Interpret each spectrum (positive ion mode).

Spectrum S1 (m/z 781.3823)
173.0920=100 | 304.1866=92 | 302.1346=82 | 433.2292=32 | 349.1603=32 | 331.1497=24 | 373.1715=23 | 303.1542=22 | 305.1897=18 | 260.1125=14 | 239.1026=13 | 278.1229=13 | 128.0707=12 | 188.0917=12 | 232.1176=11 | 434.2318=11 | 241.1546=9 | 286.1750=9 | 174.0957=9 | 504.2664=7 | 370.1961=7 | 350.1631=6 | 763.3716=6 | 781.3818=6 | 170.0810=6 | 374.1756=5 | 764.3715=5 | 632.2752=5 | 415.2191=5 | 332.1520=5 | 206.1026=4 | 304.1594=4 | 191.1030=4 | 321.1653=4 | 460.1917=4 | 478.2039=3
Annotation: By mass alone: 173.0920 C7H13N2O3+, 128.0707 C6H10NO2+. RT 18.6 min.

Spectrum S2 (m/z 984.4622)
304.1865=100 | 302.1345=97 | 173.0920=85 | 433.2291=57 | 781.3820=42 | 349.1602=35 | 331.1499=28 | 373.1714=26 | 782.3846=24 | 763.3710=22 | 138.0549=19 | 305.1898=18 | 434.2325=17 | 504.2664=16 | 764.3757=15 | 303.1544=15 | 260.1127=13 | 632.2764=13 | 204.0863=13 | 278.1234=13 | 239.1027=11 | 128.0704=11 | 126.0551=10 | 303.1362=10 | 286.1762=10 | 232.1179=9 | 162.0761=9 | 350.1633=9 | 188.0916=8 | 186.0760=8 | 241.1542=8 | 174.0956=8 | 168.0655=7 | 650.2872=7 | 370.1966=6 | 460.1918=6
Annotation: By mass alone: 173.0920 C7H13N2O3+, 126.0551 C6H8NO2+. RT 18.5 min.

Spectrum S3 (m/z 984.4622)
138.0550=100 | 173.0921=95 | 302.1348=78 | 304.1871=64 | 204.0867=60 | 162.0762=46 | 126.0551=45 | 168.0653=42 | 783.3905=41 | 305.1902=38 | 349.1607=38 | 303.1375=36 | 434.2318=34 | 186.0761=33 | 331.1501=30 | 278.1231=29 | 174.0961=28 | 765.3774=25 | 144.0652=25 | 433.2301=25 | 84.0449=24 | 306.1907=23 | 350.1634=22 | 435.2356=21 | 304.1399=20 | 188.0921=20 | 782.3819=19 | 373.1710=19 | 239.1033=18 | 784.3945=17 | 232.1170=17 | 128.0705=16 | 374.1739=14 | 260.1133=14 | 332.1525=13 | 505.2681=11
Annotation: By mass alone: 173.0921 C7H13N2O3+, 144.0652 C6H10NO3+, 126.0551 C6H8NO2+, 84.0449 C4H6NO+. Often a marker: 84.0449 (glutamate or glutamine fragment); isomers are possible. RT 18.5 min.

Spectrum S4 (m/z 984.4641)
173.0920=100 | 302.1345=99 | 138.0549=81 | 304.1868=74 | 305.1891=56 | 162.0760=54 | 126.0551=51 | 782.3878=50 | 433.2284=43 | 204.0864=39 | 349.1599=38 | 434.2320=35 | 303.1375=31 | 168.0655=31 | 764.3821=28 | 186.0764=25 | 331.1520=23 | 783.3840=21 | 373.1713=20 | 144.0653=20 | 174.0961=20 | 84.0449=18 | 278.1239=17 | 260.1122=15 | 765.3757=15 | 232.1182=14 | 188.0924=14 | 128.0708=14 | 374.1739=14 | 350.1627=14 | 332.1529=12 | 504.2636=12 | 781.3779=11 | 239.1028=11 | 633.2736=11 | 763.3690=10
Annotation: Neutral losses: C8H13NO5 to 781.3779. By mass alone: 173.0920 C7H13N2O3+, 144.0653 C6H10NO3+, 128.0708 C6H10NO2+, 126.0551 C6H8NO2+, 84.0449 C4H6NO+. Often a marker: 84.0449 (glutamate or glutamine fragment); isomers are possible. RT 18.4 min.

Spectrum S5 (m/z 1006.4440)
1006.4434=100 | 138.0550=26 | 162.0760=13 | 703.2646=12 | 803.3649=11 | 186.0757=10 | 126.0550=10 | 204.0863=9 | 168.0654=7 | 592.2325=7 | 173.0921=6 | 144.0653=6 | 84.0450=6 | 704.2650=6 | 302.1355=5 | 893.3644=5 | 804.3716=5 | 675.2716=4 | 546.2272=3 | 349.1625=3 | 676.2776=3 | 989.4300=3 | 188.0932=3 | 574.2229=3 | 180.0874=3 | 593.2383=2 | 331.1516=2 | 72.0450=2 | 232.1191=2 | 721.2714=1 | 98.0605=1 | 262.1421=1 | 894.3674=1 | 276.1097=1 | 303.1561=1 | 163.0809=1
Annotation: By mass alone: 173.0921 C7H13N2O3+, 144.0653 C6H10NO3+, 126.0550 C6H8NO2+, 98.0605 C5H8NO+, 84.0450 C4H6NO+, 72.0450 C3H6NO+. Often a marker: 84.0450 (glutamate or glutamine fragment); isomers are possible. RT 18.6 min.

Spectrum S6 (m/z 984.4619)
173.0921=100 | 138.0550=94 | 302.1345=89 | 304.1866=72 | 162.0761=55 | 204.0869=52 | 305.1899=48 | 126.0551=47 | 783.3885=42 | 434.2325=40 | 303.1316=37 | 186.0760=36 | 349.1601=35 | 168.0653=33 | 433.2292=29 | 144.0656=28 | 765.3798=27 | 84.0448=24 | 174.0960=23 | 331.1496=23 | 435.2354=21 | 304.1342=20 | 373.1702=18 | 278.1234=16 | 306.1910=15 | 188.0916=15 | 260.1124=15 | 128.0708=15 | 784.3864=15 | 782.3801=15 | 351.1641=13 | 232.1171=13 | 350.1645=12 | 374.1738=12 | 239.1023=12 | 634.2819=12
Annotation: By mass alone: 173.0921 C7H13N2O3+, 144.0656 C6H10NO3+, 138.0550 C7H8NO2+, 128.0708 C6H10NO2+, 126.0551 C6H8NO2+, 84.0448 C4H6NO+. Often a marker: 84.0448 (glutamate or glutamine fragment); isomers are possible. RT 18.6 min.

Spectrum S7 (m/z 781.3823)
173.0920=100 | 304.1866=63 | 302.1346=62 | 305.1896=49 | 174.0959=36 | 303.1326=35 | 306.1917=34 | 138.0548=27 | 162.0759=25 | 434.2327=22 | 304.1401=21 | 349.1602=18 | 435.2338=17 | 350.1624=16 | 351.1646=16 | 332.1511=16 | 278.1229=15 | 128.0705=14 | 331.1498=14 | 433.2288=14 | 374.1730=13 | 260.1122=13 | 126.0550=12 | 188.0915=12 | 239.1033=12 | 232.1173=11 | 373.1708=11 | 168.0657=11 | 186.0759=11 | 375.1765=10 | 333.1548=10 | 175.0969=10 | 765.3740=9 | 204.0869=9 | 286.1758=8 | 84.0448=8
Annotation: By mass alone: 173.0920 C7H13N2O3+, 126.0550 C6H8NO2+, 84.0448 C4H6NO+. RT 18.5 min.

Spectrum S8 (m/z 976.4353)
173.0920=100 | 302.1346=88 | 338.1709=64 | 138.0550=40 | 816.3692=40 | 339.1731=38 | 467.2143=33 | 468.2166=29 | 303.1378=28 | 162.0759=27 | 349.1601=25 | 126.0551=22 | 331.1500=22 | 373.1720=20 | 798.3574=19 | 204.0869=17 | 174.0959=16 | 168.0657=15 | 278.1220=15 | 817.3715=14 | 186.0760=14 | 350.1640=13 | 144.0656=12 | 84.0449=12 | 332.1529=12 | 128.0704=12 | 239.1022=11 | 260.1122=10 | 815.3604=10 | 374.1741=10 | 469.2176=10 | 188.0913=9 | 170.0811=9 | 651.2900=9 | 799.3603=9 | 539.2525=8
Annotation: By mass alone: 173.0920 C7H13N2O3+, 144.0656 C6H10NO3+, 126.0551 C6H8NO2+, 84.0449 C4H6NO+. RT 18.7 min.

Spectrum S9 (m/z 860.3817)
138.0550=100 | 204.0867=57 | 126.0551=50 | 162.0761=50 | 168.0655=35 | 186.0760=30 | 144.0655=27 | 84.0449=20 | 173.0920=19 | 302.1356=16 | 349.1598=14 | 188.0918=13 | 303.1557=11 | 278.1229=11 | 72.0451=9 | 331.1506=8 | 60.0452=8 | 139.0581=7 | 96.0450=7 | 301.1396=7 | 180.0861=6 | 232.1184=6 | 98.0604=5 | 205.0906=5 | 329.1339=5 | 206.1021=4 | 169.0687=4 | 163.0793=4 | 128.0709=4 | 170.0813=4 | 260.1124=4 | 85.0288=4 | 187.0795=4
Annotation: By mass alone: 173.0920 C7H13N2O3+, 144.0655 C6H10NO3+, 126.0551 C6H8NO2+, 98.0604 C5H8NO+, 96.0450 C5H6NO+, 84.0449 C4H6NO+, 72.0451 C3H6NO+, 60.0452 C2H6NO+. Often a marker: 84.0449 (glutamate or glutamine fragment); isomers are possible. RT 18.4 min.

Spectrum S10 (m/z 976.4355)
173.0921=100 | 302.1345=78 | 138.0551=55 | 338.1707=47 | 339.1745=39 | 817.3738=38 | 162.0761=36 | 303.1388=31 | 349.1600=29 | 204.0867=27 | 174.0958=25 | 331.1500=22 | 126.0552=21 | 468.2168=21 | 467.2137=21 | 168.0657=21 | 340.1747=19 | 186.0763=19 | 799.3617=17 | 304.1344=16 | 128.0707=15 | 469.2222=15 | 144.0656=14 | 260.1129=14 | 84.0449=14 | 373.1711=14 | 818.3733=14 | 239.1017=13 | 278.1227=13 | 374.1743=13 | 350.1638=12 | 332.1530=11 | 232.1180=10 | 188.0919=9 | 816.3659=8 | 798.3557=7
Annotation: By mass alone: 173.0921 C7H13N2O3+, 168.0657 C8H10NO3+, 144.0656 C6H10NO3+, 138.0551 C7H8NO2+, 128.0707 C6H10NO2+, 126.0552 C6H8NO2+, 84.0449 C4H6NO+. RT 18.8 min.

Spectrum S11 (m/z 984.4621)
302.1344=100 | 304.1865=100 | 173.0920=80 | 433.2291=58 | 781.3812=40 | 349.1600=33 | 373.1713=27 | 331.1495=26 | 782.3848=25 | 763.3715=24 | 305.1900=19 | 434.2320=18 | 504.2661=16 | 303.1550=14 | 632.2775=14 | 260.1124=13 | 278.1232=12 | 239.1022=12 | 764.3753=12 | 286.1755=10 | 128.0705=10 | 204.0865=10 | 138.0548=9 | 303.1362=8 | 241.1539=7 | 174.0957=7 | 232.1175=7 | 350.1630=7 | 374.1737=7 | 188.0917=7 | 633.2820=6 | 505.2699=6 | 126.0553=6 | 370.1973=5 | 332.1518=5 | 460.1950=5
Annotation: By mass alone: 173.0920 C7H13N2O3+, 126.0553 C6H8NO2+. RT 18.6 min.

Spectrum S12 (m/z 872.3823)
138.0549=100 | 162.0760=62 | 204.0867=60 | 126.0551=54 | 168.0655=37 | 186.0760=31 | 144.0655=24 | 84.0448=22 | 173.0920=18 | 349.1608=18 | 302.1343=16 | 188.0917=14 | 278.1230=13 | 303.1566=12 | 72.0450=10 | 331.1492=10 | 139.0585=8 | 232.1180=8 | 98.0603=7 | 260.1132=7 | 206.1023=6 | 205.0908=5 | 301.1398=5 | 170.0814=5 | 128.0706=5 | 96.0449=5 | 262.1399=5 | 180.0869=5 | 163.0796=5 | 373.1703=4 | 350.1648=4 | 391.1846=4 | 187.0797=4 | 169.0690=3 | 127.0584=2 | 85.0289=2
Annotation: By mass alone: 173.0920 C7H13N2O3+, 170.0814 C8H12NO3+, 144.0655 C6H10NO3+, 126.0551 C6H8NO2+, 98.0603 C5H8NO+, 84.0448 C4H6NO+, 72.0450 C3H6NO+. Often a marker: 84.0448 (glutamate or glutamine fragment); isomers are possible. RT 18.4 min.

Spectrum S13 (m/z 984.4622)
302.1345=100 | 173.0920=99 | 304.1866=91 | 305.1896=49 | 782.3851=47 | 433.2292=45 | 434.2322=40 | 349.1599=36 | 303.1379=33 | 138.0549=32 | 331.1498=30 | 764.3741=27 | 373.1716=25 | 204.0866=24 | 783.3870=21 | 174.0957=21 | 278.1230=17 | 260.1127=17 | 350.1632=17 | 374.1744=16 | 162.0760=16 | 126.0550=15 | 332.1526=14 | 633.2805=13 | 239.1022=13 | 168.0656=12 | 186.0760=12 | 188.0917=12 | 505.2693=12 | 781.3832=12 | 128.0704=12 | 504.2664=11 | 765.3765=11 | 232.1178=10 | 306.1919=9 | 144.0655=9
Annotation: By mass alone: 173.0920 C7H13N2O3+, 144.0655 C6H10NO3+, 126.0550 C6H8NO2+. RT 18.5 min.

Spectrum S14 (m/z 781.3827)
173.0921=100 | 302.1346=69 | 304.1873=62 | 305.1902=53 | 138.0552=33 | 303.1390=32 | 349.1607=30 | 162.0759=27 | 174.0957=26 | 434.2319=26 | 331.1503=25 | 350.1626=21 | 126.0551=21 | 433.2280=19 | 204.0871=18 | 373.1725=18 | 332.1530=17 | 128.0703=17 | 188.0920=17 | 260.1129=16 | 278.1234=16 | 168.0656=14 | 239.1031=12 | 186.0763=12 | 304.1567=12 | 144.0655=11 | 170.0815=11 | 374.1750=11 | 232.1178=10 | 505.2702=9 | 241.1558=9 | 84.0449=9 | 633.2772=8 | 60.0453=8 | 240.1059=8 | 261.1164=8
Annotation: By mass alone: 173.0921 C7H13N2O3+, 170.0815 C8H12NO3+, 144.0655 C6H10NO3+, 138.0552 C7H8NO2+, 126.0551 C6H8NO2+, 84.0449 C4H6NO+. RT 18.4 min.

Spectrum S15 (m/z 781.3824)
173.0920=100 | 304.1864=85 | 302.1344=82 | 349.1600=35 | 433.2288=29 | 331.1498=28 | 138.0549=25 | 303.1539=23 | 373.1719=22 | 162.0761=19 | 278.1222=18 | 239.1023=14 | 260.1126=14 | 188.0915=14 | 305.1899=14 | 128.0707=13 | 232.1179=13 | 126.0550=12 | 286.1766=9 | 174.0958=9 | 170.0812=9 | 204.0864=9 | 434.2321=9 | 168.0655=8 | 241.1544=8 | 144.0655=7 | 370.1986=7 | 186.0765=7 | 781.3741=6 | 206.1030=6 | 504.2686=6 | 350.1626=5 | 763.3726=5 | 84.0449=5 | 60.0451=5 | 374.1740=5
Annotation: By mass alone: 173.0920 C7H13N2O3+, 144.0655 C6H10NO3+, 128.0707 C6H10NO2+, 126.0550 C6H8NO2+, 84.0449 C4H6NO+. RT 18.6 min.

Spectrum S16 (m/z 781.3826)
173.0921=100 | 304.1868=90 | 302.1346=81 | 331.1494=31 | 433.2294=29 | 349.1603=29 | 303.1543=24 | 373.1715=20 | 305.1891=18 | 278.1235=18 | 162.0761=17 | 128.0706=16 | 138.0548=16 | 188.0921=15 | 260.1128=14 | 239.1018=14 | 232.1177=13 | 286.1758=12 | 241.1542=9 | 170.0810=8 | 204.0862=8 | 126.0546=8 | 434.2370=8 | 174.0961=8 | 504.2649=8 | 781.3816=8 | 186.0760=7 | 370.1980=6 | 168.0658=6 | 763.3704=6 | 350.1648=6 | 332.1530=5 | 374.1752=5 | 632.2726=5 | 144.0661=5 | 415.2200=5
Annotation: By mass alone: 173.0921 C7H13N2O3+, 168.0658 C8H10NO3+. RT 18.4 min.

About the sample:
Species: Clostridium difficile
Acquired on: UHPLC dionex 3000- qExactive Focus
Study design: Peptidoglycan muropeptide composition of Clostridium difficile 630Δerm and N-deacetylase mutants (pgdA, pgdB, csfV/pdaV, double and triple) was compared. The aim was to identify which enzymes N-deacetylate peptidoglycan, including complemented strains.
Preparation in this study: Peptidoglycan extracted from exponential cultures, digested with mutanolysin, reduced with sodium borohydride, analysed by UHPLC Dionex 3000 with Q Exactive Focus in 0.1% formic acid.
This injection: medium: sporulation medium; time: 6 h exponential growth; strain: 630Δerm; material: peptidoglycan muropeptides from vegetative cells
Data set: 2020 LCMS CdifficilePGs deacetylation
Tags: N-deacetylase, Lysozyme, peptidoglycan
